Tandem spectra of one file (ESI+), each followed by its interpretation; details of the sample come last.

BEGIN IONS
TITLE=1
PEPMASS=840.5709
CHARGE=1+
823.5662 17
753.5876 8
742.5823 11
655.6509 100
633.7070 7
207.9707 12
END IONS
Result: Best ion formula, uncertain: C46H83NO10P+. Some main peaks are unassigned, so the spectrum may be mixed. tR 727 s.

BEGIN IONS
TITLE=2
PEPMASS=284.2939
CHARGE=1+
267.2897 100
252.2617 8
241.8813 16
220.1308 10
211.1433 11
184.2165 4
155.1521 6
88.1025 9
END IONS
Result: Ion formula C18H38NO+; adduct and structure open. tR 735 s.

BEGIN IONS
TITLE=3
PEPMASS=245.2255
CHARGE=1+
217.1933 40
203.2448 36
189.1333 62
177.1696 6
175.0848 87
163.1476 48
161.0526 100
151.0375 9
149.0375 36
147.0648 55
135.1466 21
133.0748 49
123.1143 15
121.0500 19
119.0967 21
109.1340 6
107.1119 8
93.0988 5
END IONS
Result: Ion formula C18H29+; adduct and structure open. A better scan would help confirm this. Some main peaks are unassigned, so the spectrum may be mixed. tR 741 s.

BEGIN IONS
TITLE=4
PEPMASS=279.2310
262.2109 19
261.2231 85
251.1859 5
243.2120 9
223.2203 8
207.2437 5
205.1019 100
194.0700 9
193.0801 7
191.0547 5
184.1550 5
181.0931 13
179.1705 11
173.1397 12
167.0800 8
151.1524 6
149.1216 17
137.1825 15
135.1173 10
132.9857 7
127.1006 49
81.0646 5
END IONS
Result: Ion formula C18H31O2+; adduct and structure open. A better scan would help confirm this. Some main peaks are unassigned, so the spectrum may be mixed. tR 742 s.

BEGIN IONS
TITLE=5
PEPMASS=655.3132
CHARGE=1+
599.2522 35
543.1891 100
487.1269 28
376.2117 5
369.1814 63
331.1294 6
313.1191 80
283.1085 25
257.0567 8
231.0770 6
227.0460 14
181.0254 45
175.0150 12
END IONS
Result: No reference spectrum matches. Ranked ion formulas (unconfirmed): C40H44N2NaO5+ (98% of fragment height); C33H53O9P2+ (100% of fragment height). Losses from the precursor: C4H8 to 599.2522. tR 742 s.

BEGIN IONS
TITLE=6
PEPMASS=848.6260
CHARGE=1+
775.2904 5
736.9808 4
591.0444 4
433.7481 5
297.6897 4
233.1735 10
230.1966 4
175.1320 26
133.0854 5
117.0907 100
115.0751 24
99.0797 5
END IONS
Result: [M+NH4]+ of C42H86O15, probably CC(O)COC(C)COC(C)COC(C)COC(C)COC(C)COC(C)COC(C)COC(C)COC(C)COC(C)COC(C)COC(C)COC(C)CO. tR 743 s.
Ranked candidates for C42H86O15 [M+NH4]+: CC(O)COC(C)COC(C)COC(C)COC(C)COC(C)COC(C)COC(C)COC(C)COC(C)COC(C)COC(C)COC(C)COC(C)CO, p=0.76; none of these, p=0.24

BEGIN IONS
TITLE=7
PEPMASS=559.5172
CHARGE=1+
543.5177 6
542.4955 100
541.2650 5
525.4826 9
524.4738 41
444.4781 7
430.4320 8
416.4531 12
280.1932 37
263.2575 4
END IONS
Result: Best ion formula, uncertain: C36H67N2O2+. tR 752 s.

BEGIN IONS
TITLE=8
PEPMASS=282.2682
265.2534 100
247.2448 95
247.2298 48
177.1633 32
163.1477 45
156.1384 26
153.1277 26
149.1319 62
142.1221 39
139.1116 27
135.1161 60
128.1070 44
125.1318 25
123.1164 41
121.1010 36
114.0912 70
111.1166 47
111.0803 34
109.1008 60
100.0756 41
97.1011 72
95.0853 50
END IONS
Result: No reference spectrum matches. Formula: undetermined. tR 758 s.

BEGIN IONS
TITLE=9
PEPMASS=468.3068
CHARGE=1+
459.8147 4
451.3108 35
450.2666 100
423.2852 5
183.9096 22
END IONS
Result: Ion formula C22H47NO7P+; adduct and structure open. A better scan would help confirm this. Some main peaks are unassigned, so the spectrum may be mixed. tR 764 s.

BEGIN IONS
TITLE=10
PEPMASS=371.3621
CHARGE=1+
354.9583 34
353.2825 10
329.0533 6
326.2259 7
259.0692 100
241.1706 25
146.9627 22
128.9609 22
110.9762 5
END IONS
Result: Best ion formula, uncertain: C22H47N2O2+. A better scan would help confirm this. Some main peaks are unassigned, so the spectrum may be mixed. tR 768 s.

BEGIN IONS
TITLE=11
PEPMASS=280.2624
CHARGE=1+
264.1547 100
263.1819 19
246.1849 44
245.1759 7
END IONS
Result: Ion formula C18H34NO+; adduct and structure open. A better scan would help confirm this. Some main peaks are unassigned, so the spectrum may be mixed. tR 769 s.

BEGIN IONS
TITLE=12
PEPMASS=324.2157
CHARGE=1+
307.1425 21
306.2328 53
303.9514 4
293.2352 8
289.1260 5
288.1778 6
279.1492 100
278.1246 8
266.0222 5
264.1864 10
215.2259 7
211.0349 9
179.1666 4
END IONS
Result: Best ion formula, uncertain: C18H30NO4+. A better scan would help confirm this. tR 771 s.

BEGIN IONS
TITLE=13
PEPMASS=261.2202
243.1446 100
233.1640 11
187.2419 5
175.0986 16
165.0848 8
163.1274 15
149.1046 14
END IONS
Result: Ion formula C18H29O+; adduct and structure open. A better scan would help confirm this. Some main peaks are unassigned, so the spectrum may be mixed. tR 772 s.

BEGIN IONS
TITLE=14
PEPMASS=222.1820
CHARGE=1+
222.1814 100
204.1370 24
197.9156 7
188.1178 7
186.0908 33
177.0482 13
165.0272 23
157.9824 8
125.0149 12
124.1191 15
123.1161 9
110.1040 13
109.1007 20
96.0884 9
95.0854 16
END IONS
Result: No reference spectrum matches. Formula: undetermined. tR 773 s.

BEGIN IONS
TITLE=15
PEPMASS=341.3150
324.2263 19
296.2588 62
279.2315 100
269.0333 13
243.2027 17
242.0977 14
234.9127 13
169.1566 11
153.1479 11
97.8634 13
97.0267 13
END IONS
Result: Best ion formula, uncertain: C20H41N2O2+. A better scan would help confirm this. tR 777 s.

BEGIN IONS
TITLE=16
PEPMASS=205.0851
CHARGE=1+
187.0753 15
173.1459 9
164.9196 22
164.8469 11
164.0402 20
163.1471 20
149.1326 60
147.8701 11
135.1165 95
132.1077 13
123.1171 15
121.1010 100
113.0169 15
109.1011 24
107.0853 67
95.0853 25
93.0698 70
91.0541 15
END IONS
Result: Ion formula C12H13O3+; adduct and structure open. tR 779 s.

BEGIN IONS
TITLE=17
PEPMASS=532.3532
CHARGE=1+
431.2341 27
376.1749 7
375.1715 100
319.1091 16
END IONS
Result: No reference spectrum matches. Ranked ion formulas (unconfirmed): C31H51NO4P+ (84% of fragment height); C30H50N3O3S+ (84% of fragment height). If right, neutral C31H50NO4P, [M+H]+. Under C31H51NO4P+: main product ions: 431.2341 C25H36O4P+, 375.1715 C21H28O4P+. tR 780 s.

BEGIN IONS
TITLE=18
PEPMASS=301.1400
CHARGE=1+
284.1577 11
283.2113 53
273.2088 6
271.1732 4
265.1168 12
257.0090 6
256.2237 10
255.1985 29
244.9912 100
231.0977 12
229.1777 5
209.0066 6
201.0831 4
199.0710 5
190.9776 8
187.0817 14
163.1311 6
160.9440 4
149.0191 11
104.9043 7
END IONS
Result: Best ion formula, uncertain: C16H22NaO4+. A better scan would help confirm this. tR 783 s.

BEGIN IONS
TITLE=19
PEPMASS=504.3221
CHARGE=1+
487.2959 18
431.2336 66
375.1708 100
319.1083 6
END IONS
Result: Fragments: 487.2959 C29H44O4P+, 431.2336 C25H36O4P+, 375.1708 C21H28O4P+, 319.1083 C17H20O4P+. Best ion formula, uncertain: C29H47NO4P+. tR 783 s.
Ranked candidates for C29H43O4P [M+NH4]+: CC(C)(C)c1cc2c(c(C(C)(C)C)c1)OP(=O)(O)Oc1c(cc(C(C)(C)C)cc1C(C)(C)C)C2, p=0.47; none of these, p=0.53

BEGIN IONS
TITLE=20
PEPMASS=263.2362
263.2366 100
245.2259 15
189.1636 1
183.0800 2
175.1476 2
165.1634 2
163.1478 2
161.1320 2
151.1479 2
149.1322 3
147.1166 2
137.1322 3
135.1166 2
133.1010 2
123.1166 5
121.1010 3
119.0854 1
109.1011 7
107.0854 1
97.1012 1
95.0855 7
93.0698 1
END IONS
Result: Likely the lipid FA 18:2 (C18H32O2, [M+H-H2O]+). tR 784 s.

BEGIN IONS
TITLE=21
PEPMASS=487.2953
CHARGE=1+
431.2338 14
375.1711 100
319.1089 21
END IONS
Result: Fragment formulas: 431.2338 C25H36O4P+, 375.1711 C21H28O4P+, 319.1089 C17H20O4P+. Tentatively CC(C)(C)c1cc2c(c(C(C)(C)C)c1)OP(=O)(O)Oc1c(cc(C(C)(C)C)cc1C(C)(C)C)C2 (C29H43O4P, [M+H]+). tR 785 s.
Ranked candidates for C29H43O4P [M+H]+: CC(C)(C)c1cc2c(c(C(C)(C)C)c1)OP(=O)(O)Oc1c(cc(C(C)(C)C)cc1C(C)(C)C)C2, p=0.54; CC(C)(C)c1ccc2c(C(C)(C)C)c1Cc1c(C(C)(C)C)ccc(c1C(C)(C)C)OP(=O)(O)O2, p=0.04; COP1(=O)Oc2c(cc(C(C)(C)C)cc2C(C)(C)C)-c2cc(C(C)(C)C)cc(C(C)(C)C)c2O1, p=0.04; CC(C)(C)c1cc2c(c(C(C)(C)C)c1)Cc1c(cc(C(C)(C)C)cc1C(C)(C)C)OP(=O)(O)O2, p=0.04; none of these, p=0.34

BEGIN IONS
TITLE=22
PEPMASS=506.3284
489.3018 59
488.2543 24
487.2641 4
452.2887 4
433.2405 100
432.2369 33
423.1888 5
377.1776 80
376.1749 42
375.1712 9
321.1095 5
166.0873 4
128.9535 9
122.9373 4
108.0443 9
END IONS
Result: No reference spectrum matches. Formula: undetermined. Losses from the precursor: NH3 to 489.3018. Low-mass fragments fit 108.0443 C6H6NO+. tR 792 s.

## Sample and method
Organism or sample type: Mus musculus
MS platform: LTQ Orbitrap Velos
Material: brain cortex
Method: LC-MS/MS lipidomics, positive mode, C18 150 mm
Treatment: mock (PBS)
Extract: MPLEx chloroform/methanol, lipid phase
Time: 1 days
Strain: C57BL/6J
Dataset: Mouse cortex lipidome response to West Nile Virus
